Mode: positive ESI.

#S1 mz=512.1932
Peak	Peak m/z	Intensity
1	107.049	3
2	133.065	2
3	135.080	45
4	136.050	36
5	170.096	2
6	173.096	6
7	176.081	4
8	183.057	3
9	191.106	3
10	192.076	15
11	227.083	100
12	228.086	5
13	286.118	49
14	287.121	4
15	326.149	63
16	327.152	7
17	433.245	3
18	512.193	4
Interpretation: Fragments with one fitting formula: 136.050 C6H6N3O+, 135.080 C9H11O+. Eluted at 20.5 min.

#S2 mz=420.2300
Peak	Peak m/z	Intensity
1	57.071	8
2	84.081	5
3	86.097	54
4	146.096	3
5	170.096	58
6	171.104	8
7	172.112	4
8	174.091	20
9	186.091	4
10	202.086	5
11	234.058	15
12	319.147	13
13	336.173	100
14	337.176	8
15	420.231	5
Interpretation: Ion C22H34N3O3S+, likely [M+H]+ of C22H33N3O3S; structure open. Class: Naphthalenes. (p = 0.98). Eluted at 21.6 min.
Structure candidates for C22H33N3O3S [M+H]+, most likely first: CC(C)CC(=O)NCCCCCNS(=O)(=O)c1cccc2c(N(C)C)cccc12 (in silico) (20%); none of these (80%)
Annotated peaks: 420.231: C22H34N3O3S+ (precursor); 202.086: C12H12NO2+; 186.091: C12H12NO+; 174.091: C11H12NO+; 172.112: C12H14N+; 170.096: C12H12N+; 86.097: C5H12N+; 84.081: C5H10N+; 57.071: C4H9+

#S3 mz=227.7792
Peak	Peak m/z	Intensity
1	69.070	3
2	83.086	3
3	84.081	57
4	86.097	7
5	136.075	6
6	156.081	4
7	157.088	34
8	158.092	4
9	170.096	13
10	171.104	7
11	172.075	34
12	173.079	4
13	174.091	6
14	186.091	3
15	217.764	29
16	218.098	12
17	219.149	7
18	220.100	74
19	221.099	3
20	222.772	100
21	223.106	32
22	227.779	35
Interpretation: Not annotated. Eluted at 23.3 min.

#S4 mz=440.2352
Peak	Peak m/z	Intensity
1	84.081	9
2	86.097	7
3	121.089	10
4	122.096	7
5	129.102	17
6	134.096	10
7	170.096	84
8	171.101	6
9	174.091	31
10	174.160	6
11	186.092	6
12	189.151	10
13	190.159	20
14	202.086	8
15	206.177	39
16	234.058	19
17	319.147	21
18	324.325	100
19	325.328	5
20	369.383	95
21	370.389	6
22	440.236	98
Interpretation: Ion C25H34N3O2S+, likely [M+H]+ of C25H33N3O2S; structure open. Eluted at 23.3 min.

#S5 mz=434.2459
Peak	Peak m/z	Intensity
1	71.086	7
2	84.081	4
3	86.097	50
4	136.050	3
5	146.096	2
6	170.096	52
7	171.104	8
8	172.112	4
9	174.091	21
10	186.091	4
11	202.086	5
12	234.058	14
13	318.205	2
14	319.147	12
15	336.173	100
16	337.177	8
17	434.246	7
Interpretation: Ion C23H36N3O3S+, likely [M+H]+ of C23H35N3O3S; structure open. Eluted at 23.7 min.

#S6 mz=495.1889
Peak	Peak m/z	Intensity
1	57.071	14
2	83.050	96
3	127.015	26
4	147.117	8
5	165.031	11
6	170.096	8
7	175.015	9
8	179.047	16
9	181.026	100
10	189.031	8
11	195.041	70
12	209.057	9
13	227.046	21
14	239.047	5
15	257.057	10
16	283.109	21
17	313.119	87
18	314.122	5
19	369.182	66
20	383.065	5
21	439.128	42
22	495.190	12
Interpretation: Fragments with one fitting formula: 83.050 C5H7O+, 57.071 C4H9+. Eluted at 24.8 min.

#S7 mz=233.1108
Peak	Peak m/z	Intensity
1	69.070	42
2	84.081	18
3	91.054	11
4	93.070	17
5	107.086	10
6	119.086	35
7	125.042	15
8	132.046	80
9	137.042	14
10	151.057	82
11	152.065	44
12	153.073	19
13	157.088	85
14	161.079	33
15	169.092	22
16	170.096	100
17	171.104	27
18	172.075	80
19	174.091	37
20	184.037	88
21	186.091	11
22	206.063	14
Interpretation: Fragments with one fitting formula: 119.086 C9H11+, 107.086 C8H11+, 93.070 C7H9+, 91.054 C7H7+, 69.070 C5H9+. Eluted at 25.3 min.

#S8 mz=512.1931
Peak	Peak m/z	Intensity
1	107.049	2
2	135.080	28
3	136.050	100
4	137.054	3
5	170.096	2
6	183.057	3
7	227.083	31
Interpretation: Fragments with one fitting formula: 136.050 C6H6N3O+, 135.080 C9H11O+. Eluted at 25.9 min.

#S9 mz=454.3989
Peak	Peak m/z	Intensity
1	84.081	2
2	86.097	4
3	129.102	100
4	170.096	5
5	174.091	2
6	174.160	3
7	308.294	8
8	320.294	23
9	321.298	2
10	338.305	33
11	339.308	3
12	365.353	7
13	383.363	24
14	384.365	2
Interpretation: Fragments with one fitting formula: 170.096 C12H12N+, 129.102 C6H13N2O+. Eluted at 27.0 min.

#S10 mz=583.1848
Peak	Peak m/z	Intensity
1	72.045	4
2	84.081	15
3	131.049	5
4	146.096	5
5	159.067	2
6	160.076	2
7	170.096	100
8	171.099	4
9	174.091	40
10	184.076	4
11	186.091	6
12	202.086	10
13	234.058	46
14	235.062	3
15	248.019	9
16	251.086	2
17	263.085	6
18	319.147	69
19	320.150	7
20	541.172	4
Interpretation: Fragments with one fitting formula: 146.096 C10H12N+, 84.081 C5H10N+. Eluted at 31.2 min.

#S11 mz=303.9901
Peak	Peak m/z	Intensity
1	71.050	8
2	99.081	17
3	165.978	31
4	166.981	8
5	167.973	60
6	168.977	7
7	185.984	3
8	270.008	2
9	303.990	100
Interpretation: Reads as inorganic or metal-containing ion. (p = 0.80). Eluted at 31.9 min.

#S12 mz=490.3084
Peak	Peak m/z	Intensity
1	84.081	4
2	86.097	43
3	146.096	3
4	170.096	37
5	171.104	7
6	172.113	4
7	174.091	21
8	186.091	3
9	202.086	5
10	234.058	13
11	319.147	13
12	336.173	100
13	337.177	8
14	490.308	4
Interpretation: Ion C27H44N3O3S+, likely [M+H]+ of C27H43N3O3S; structure open. Class: Naphthalenes. (p = 0.95). Eluted at 32.8 min.
Structure candidates for C27H43N3O3S [M+H]+, most likely first: CCCCCCCCCC(=O)NCCCCCNS(=O)(=O)c1cccc2c(N(C)C)cccc12 (in silico) (15%); none of these (85%)
Annotated peaks: 490.308: C27H44N3O3S+ (precursor); 234.058: C12H12NO2S+; 202.086: C12H12NO2+; 174.091: C11H12NO+; 172.113: C12H14N+; 170.096: C12H12N+; 86.097: C5H12N+

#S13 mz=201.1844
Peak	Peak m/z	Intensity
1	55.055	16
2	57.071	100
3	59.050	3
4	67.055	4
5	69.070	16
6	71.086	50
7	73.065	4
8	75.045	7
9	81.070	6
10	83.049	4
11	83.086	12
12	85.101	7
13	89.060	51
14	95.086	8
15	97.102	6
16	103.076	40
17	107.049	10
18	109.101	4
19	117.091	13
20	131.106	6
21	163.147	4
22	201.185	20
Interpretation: Likely Dodecanoic acid, CCCCCCCCCCCC(=O)O or a close isomer (C12H24O2, [M+H]+). Class: Fatty Acyls. (p = 0.71). Eluted at 33.4 min.
Structure candidates for C12H24O2 [M+H]+, most likely first: Dodecanoic acid, CCCCCCCCCCCC(=O)O (31%); none of these (69%)
Annotated peaks: 201.185: C12H25O2+ (precursor); 131.106: C7H15O2+; 117.091: C6H13O2+; 103.076: C5H11O2+; 97.102: C7H13+; 95.086: C7H11+; 85.101: C6H13+; 83.086: C6H11+; 81.070: C6H9+; 75.045: C3H7O2+; 73.065: C4H9O+; 71.086: C5H11+; 69.070: C5H9+; 57.071: C4H9+; 55.055: C4H7+

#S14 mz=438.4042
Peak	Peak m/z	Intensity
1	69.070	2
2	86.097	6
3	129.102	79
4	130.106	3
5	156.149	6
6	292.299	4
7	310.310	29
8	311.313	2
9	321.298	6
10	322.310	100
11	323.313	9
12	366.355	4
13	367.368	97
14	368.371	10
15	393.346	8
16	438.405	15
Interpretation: Fragments with one fitting formula: 129.102 C6H13N2O+, 86.097 C5H12N+. Eluted at 36.9 min.

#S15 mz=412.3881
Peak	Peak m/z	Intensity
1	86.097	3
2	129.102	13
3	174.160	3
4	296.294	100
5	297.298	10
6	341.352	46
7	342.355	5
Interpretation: Ion formula probably C24H50N3O2+. Eluted at 37.2 min.

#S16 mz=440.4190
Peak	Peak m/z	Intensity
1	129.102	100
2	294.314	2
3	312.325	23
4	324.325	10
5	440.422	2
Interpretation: Fragments with one fitting formula: 129.102 C6H13N2O+. Tentative formulas, best first: C26H54N3O2+ (score 0.29, explains 47%). Eluted at 38.3 min.

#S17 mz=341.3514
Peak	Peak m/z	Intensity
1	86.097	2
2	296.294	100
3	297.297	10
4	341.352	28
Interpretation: The ion is C21H45N2O+. Eluted at 39.2 min.

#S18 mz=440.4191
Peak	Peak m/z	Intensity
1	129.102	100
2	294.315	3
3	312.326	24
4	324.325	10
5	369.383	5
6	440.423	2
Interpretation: Fragments with one fitting formula: 129.102 C6H13N2O+. Tentative formulas, best first: C26H54N3O2+ (score 0.24, explains 40%). Eluted at 41.6 min.

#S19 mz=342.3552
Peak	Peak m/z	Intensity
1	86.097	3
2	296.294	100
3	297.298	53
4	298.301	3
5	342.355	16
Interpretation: The ion is C21H45N2O+. What was isolated is the M+1 isotope of that ion. Eluted at 42.8 min.

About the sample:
Source given for the study: environmental samples
Sample: method: carboxylic derivatization
Study: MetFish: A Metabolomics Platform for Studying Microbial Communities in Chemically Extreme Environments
